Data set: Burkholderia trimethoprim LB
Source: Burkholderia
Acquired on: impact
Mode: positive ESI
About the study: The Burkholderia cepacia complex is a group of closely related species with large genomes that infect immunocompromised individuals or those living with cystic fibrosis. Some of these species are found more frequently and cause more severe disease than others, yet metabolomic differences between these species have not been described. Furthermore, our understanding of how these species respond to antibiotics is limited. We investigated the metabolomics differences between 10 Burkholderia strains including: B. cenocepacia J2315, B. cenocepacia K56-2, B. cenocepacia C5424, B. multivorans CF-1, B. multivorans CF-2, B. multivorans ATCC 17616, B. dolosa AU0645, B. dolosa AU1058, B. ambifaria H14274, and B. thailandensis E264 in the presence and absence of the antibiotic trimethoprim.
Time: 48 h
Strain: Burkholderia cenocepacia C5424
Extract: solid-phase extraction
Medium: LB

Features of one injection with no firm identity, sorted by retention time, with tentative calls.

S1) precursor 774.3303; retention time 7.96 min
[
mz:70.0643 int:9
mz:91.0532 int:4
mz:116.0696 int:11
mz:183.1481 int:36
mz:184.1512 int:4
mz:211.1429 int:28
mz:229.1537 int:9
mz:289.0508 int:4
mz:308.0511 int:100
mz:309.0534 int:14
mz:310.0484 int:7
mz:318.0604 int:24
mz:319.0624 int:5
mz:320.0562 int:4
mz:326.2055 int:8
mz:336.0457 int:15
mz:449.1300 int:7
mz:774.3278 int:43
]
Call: Fragments with one fitting formula: 116.0696 C5H10NO2+, 70.0643 C4H8N+.

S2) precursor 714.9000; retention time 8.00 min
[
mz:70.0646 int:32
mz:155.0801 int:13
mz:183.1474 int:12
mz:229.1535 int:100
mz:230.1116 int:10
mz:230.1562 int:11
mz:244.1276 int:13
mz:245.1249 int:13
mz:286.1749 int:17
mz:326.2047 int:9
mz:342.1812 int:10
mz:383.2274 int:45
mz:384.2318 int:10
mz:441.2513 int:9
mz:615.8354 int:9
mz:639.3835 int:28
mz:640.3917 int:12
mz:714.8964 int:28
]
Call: Fragments with one fitting formula: 70.0646 C4H8N+. Possible markers: 70.0646 (proline immonium).

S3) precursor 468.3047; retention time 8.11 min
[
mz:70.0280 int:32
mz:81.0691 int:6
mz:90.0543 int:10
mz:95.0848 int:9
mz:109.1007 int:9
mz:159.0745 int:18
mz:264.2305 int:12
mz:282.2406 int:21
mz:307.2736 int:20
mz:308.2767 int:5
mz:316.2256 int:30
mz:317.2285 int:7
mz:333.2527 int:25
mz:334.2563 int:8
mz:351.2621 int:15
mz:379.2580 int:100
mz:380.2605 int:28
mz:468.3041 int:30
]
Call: Fragments with one fitting formula: 109.1007 C8H13+, 95.0848 C7H11+, 90.0543 C3H8NO2+, 81.0691 C6H9+, 70.0280 C3H4NO+. Candidate ion formulas, none certain: C24H42N3O6+, score 0.22.

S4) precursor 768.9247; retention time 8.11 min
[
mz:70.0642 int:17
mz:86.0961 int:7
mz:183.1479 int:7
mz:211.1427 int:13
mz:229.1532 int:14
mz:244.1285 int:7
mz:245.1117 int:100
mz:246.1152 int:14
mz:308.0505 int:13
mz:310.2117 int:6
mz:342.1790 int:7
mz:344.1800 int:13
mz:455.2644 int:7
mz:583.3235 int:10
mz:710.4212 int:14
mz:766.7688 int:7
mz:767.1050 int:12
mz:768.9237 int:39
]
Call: Fragments with one fitting formula: 86.0961 C5H12N+, 70.0642 C4H8N+. Possible markers: 70.0642 (proline immonium).

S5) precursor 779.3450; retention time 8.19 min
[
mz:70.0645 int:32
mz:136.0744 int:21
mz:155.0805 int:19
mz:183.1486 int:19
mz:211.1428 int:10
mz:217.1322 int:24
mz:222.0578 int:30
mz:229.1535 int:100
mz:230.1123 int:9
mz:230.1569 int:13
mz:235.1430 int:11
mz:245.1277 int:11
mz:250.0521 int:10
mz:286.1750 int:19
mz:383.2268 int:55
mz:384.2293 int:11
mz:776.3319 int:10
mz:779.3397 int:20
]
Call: Fragments with one fitting formula: 70.0645 C4H8N+. Possible markers: 70.0645 (proline immonium).

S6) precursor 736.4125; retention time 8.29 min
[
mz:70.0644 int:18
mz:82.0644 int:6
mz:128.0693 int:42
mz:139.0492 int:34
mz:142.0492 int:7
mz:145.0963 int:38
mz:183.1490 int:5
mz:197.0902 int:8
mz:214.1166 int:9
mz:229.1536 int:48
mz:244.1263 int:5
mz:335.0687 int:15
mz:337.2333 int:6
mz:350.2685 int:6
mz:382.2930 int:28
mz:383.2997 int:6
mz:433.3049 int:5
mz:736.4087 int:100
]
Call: Fragments with one fitting formula: 145.0963 C6H13N2O2+, 142.0492 C6H8NO3+, 139.0492 C6H7N2O2+, 82.0644 C5H8N+, 70.0644 C4H8N+. Possible markers: 70.0644 (proline immonium).

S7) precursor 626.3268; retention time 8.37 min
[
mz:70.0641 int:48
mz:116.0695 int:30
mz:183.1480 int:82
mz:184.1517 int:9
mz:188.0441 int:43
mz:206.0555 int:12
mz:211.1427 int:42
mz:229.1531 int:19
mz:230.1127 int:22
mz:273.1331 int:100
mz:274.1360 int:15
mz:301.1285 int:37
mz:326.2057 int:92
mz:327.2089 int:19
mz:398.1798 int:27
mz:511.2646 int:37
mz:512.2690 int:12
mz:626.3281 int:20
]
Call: C31H44N7O7+; most likely C31H43N7O7 as [M+H]+. No structure assigned. Confidence 0.75.
Annotated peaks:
- 626.3281 C31H44N7O7+ precursor
- 398.1798 C20H24N5O4+
- 301.1285 C15H17N4O3+
- 211.1427 C11H19N2O2+
- 206.0555 C9H8N3O3+
- 188.0441 C9H6N3O2+
- 116.0695 C5H10NO2+
- 70.0641 C4H8N+

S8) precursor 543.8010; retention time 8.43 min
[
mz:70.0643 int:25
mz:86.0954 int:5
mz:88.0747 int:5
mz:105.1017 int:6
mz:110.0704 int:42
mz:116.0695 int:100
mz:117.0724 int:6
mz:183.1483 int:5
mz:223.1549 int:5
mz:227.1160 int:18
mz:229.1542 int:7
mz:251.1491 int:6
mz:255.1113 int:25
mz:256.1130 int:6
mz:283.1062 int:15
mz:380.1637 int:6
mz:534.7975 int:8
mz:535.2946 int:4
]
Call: Fragments with one fitting formula: 116.0695 C5H10NO2+, 110.0704 C5H8N3+, 105.1017 C4H13N2O+, 70.0643 C4H8N+. Possible markers: 110.0704 (histidine immonium), 70.0643 (proline immonium).

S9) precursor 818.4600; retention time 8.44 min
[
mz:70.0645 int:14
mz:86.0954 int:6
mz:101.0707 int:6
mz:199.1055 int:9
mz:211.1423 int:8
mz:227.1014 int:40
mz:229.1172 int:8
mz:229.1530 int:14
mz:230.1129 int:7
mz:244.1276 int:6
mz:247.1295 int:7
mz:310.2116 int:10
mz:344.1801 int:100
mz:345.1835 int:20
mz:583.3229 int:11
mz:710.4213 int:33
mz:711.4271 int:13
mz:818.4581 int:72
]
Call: Fragments with one fitting formula: 101.0707 C4H9N2O+, 86.0954 C5H12N+, 70.0645 C4H8N+.

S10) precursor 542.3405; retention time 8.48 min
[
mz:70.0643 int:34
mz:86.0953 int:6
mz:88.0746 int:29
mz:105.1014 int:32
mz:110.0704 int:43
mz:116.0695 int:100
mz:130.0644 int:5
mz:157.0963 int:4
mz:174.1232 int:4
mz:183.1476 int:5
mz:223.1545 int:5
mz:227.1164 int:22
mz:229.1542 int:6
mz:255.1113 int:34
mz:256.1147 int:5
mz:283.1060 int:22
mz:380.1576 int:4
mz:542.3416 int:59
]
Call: Fragments with one fitting formula: 116.0695 C5H10NO2+, 110.0704 C5H8N3+, 105.1014 C4H13N2O+, 88.0746 C4H10NO+, 86.0953 C5H12N+, 70.0643 C4H8N+. Possible markers: 110.0704 (histidine immonium), 70.0643 (proline immonium). Candidate ion formulas, none certain: C27H48N3O8+, score 0.09.

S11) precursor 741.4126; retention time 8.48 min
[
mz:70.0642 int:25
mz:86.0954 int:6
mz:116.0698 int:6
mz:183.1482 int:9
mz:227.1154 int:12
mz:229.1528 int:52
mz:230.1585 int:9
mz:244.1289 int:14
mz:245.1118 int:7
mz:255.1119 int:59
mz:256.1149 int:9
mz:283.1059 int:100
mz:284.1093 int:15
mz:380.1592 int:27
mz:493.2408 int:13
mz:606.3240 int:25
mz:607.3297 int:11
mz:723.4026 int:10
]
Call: Fragments with one fitting formula: 116.0698 C5H10NO2+, 86.0954 C5H12N+, 70.0642 C4H8N+. Possible markers: 70.0642 (proline immonium). Candidate ion formulas, none certain: C37H61N2O13+, score 0.08.

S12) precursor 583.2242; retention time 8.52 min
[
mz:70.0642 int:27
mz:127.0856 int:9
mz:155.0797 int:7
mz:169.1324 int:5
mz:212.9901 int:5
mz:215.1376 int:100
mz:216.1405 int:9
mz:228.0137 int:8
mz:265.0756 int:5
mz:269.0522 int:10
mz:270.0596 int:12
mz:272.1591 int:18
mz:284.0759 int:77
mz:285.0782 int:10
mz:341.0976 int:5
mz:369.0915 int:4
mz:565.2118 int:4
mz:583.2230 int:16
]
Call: Best ion formula, uncertain: C26H39N4O7S2+. Confidence 0.51.
Annotated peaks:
- 583.2230 C26H39N4O7S2+ precursor
- 369.0915 C16H21N2O4S2+
- 272.1591 C12H22N3O4+
- 215.1376 C10H19N2O3+
- 169.1324 C9H17N2O+
- 155.0797 C7H11N2O2+
- 127.0856 C6H11N2O+
- 70.0642 C4H8N+

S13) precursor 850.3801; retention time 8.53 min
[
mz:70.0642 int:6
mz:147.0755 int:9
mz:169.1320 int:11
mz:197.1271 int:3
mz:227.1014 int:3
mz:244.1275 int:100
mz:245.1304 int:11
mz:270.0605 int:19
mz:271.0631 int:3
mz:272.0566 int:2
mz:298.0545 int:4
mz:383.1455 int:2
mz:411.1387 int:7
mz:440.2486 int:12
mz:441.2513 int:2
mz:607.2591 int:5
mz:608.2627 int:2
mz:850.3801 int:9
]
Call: Fragments with one fitting formula: 147.0755 C5H11N2O3+, 70.0642 C4H8N+.

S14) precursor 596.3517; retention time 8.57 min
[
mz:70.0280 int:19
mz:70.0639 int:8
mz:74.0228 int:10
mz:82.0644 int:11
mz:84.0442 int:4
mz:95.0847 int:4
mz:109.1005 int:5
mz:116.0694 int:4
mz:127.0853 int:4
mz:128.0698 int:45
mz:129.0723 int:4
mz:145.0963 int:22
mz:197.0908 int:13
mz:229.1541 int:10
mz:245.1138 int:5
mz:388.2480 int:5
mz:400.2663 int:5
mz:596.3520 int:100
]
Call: Fragments with one fitting formula: 145.0963 C6H13N2O2+, 116.0694 C5H10NO2+, 109.1005 C8H13+, 95.0847 C7H11+, 84.0442 C4H6NO+, 82.0644 C5H8N+, 74.0228 C2H4NO2+, 70.0639 C4H8N+, 70.0280 C3H4NO+. Possible markers: 70.0639 (proline immonium).

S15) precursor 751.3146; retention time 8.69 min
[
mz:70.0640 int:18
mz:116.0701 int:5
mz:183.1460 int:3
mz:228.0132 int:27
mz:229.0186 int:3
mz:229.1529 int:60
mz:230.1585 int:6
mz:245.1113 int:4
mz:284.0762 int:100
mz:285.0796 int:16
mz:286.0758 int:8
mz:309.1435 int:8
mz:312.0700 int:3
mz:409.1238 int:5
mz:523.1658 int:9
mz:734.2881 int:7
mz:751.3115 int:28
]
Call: Fragments with one fitting formula: 116.0701 C5H10NO2+, 70.0640 C4H8N+. Possible markers: 70.0640 (proline immonium).

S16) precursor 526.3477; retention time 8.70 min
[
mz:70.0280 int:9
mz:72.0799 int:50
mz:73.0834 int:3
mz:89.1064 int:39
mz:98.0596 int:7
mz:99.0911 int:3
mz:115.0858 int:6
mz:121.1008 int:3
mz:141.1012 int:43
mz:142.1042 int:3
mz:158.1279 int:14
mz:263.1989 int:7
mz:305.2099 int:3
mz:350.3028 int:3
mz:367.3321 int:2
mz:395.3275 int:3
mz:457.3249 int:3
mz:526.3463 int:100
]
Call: Fragments with one fitting formula: 121.1008 C9H13+, 115.0858 C5H11N2O+, 99.0911 C5H11N2+, 89.1064 C4H13N2+, 72.0799 C4H10N+, 70.0280 C3H4NO+.

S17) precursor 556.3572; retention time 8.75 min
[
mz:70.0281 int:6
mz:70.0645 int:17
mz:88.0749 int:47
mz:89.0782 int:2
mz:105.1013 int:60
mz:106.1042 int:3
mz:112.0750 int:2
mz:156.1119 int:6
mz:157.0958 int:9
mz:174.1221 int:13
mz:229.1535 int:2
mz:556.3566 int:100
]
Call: Fragments with one fitting formula: 174.1221 C7H16N3O2+, 156.1119 C7H14N3O+, 105.1013 C4H13N2O+, 88.0749 C4H10NO+, 70.0645 C4H8N+, 70.0281 C3H4NO+. Possible markers: 70.0645 (proline immonium). Candidate ion formulas, none certain: C28H50N3O8+, score 0.14.

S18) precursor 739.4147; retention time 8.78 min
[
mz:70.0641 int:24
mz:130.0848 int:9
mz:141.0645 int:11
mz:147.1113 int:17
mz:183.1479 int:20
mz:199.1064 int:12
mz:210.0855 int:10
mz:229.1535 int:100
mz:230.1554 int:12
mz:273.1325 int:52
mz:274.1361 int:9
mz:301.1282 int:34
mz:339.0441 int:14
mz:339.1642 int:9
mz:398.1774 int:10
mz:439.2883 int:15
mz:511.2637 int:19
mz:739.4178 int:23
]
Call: C37H55N8O8+; most likely C37H54N8O8 as [M+H]+. No structure assigned. Likely class: Carboxylic acids and derivatives. Confidence 0.81.
Annotated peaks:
- 739.4178 C37H55N8O8+ precursor
- 210.0855 C9H12N3O3+
- 199.1064 C9H15N2O3+
- 147.1113 C6H15N2O2+
- 141.0645 C6H9N2O2+
- 130.0848 C6H12NO2+
- 70.0641 C4H8N+

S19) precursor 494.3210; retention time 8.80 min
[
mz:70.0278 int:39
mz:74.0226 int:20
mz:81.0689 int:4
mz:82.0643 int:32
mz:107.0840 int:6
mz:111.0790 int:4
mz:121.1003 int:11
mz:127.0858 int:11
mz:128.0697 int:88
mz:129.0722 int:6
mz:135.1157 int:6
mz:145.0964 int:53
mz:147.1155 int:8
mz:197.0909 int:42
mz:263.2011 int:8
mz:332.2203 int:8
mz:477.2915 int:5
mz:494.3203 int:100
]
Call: Best ion formula, uncertain: C26H44N3O6+. Confidence 0.82.
Annotated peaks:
- 494.3203 C26H44N3O6+ precursor
- 477.2915 C26H41N2O6+ (loss of NH3)
- 332.2203 C20H30NO3+ (loss of C6H14N2O3)
- 197.0909 C9H13N2O3+
- 147.1155 C11H15+
- 145.0964 C6H13N2O2+
- 135.1157 C10H15+
- 128.0697 C6H10NO2+
- 127.0858 C6H11N2O+
- 121.1003 C9H13+
- 111.0790 C7H11O+
- 107.0840 C8H11+
- 82.0643 C5H8N+
- 81.0689 C6H9+
- 74.0226 C2H4NO2+
- 70.0278 C3H4NO+

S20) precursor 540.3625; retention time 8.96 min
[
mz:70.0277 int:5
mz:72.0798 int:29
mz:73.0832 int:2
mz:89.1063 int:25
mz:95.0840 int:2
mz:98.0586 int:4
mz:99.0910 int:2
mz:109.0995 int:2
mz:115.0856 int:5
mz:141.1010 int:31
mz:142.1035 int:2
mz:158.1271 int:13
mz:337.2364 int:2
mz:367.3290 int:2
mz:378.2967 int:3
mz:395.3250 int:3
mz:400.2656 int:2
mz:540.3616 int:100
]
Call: Fragments with one fitting formula: 158.1271 C7H16N3O+, 115.0856 C5H11N2O+, 99.0910 C5H11N2+, 89.1063 C4H13N2+, 72.0798 C4H10N+, 70.0277 C3H4NO+. Candidate ion formulas, none certain: C28H50N3O7+, score 0.14.

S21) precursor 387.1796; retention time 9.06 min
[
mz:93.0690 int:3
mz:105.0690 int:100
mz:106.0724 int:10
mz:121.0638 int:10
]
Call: Tentatively Cc1ccc(C2OC3COC(c4ccc(C)cc4)OC3C(C(O)CO)O2)cc1 (C22H26O6, [M+H]+). Confidence 0.51.
Candidates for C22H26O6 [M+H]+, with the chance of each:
- 0.51 Cc1ccc(C2OC3COC(c4ccc(C)cc4)OC3C(C(O)CO)O2)cc1
- 0.05 Cc1ccc(C2OCC(C3OC(c4ccc(C)cc4)OC3C(O)CO)O2)cc1
- 0.04 Cc1ccc(C2OCC(C(O)C(O)C3COC(c4ccc(C)cc4)O3)O2)cc1
- 0.40 not listed
Annotated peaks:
- 121.0638 C8H9O+
- 105.0690 C8H9+

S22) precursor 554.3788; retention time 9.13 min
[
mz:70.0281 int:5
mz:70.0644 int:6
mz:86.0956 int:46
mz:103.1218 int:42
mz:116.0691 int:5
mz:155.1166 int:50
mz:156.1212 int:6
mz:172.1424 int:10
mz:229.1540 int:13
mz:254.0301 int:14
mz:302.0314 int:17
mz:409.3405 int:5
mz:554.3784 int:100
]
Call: Fragments with one fitting formula: 172.1424 C8H18N3O+, 116.0691 C5H10NO2+, 103.1218 C5H15N2+, 86.0956 C5H12N+, 70.0644 C4H8N+, 70.0281 C3H4NO+. Possible markers: 86.0956 (leucine or isoleucine immonium). Candidate ion formulas, none certain: C29H52N3O7+, score 0.14.

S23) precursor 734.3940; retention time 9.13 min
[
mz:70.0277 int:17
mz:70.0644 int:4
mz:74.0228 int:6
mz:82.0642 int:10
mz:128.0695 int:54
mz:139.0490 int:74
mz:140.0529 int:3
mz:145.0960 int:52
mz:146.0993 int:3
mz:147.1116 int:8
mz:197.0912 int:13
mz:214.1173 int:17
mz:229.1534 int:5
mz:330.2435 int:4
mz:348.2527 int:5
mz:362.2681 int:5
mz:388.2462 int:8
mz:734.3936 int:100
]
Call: Fragments with one fitting formula: 147.1116 C6H15N2O2+, 145.0960 C6H13N2O2+, 139.0490 C6H7N2O2+, 82.0642 C5H8N+, 74.0228 C2H4NO2+, 70.0644 C4H8N+, 70.0277 C3H4NO+.

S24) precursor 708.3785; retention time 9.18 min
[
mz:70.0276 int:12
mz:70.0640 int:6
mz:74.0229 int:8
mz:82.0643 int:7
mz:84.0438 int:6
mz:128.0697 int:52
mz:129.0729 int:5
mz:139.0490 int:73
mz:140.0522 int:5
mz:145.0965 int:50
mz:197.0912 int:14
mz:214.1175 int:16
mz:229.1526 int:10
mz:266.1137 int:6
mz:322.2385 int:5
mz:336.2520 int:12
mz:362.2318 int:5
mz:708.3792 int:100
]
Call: Fragments with one fitting formula: 139.0490 C6H7N2O2+, 84.0438 C4H6NO+, 82.0643 C5H8N+, 74.0229 C2H4NO2+, 70.0640 C4H8N+, 70.0276 C3H4NO+.

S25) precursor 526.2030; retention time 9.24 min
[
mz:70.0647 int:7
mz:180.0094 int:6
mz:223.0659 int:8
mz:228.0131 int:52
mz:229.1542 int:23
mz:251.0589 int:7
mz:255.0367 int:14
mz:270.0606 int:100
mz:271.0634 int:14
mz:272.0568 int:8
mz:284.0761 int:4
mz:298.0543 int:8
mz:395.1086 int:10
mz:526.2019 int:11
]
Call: Fragments with one fitting formula: 70.0647 C4H8N+. Candidate ion formulas, none certain: C26H33NNaO9+, score 0.23.
